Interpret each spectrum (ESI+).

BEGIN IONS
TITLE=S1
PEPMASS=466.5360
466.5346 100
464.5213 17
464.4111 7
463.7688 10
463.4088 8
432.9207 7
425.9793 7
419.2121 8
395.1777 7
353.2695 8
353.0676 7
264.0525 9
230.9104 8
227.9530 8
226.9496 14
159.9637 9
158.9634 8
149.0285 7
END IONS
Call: Ion formula probably C32H68N+. A better scan would help confirm this. Retention 11.3 min.

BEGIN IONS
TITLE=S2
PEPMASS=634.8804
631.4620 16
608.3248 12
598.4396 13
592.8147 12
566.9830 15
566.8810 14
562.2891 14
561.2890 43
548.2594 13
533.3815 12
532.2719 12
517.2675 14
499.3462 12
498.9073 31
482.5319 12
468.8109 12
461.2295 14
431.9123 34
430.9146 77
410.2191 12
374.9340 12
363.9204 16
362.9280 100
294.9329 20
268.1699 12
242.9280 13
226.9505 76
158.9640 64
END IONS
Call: Reads as inorganic or metal-containing ion. A better scan would help confirm this. Confidence 0.67. Retention 10.8 min.

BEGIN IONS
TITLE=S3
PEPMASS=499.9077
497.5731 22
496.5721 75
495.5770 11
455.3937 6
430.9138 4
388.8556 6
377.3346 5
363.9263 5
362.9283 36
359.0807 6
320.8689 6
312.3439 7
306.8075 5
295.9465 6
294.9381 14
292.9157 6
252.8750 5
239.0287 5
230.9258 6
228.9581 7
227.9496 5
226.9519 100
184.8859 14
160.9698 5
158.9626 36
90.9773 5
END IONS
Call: Reads as inorganic or metal-containing ion. Confidence 0.80. Retention 11.4 min.

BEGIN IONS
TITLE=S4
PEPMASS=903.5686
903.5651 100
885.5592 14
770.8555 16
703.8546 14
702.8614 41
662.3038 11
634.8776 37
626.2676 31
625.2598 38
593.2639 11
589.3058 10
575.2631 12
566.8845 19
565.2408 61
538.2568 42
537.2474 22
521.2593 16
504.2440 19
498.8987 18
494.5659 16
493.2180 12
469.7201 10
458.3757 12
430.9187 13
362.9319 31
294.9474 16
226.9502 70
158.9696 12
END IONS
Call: Mass differences fit H2O to 885.5592. Likely formula C55H74N4O7 ([M+H]+, ion C55H75N4O7+). A better scan would help confirm this. Confidence 0.77. Retention 11.0 min.
Chance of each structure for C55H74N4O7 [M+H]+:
  0.09 C=Cc1c(C)c2cc3nc(c4c5nc(cc6[nH]c(cc1[nH]2)c(C)c6CC)C(C)=C5C(=O)OC4(O)C(=O)OC)C(CCC(=O)OCC=C(C)CCCC(C)CCCC(C)CCCC(C)C)C3C
  0.03 CCC1=C(C)C2=NC1=CC1=C(C)C3=C(O)C(O)(C(=O)OC)C(=C4NC(=CC5=NC(=C2)C(C(C)=O)=C5C)C(C)C4CCC(=O)OCC=C(C)CCCC(C)CCCC(C)CCCC(C)C)C3=N1
  0.88 not listed

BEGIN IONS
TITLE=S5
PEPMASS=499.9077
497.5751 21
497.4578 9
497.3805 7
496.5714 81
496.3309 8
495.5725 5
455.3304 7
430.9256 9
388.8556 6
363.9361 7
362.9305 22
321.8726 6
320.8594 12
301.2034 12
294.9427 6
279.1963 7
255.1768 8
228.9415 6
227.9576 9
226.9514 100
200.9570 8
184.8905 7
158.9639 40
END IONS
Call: Reads as inorganic or metal-containing ion. Confidence 0.80. Retention 10.8 min.

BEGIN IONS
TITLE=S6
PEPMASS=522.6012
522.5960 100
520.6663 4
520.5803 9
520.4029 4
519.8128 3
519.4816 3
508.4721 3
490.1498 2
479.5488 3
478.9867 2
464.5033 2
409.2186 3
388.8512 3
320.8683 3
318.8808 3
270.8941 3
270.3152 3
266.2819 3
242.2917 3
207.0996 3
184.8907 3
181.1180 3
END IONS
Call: Ion formula probably C36H76N+. A better scan would help confirm this. Retention 11.1 min.

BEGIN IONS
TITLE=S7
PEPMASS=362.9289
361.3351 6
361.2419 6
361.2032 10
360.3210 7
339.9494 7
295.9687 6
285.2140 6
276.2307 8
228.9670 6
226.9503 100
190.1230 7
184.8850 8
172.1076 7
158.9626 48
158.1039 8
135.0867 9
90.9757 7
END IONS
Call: Reads as inorganic or metal-containing ion. Confidence 0.80. Retention 10.8 min.

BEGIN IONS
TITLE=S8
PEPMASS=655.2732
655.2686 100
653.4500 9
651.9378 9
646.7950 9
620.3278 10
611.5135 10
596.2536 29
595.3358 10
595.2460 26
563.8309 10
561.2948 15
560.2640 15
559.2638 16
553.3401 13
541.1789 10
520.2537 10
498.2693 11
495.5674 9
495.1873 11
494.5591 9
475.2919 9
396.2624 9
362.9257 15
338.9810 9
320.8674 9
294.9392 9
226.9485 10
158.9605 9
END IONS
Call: Mass differences fit C2H4O2 to 595.2460. Ion formula probably C33H44NaO12+. Retention 11.2 min.

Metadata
Organism or sample type: Cyanobacteria
Acquired on: maXis
Study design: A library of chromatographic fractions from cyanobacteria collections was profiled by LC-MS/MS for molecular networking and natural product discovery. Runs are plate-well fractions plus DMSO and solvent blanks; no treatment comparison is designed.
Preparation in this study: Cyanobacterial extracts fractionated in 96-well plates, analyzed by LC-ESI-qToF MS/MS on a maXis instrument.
Sample metadata: method: LC-ESI-qToF MS/MS, maXis
Dataset: Cyanobacteria
MassIVE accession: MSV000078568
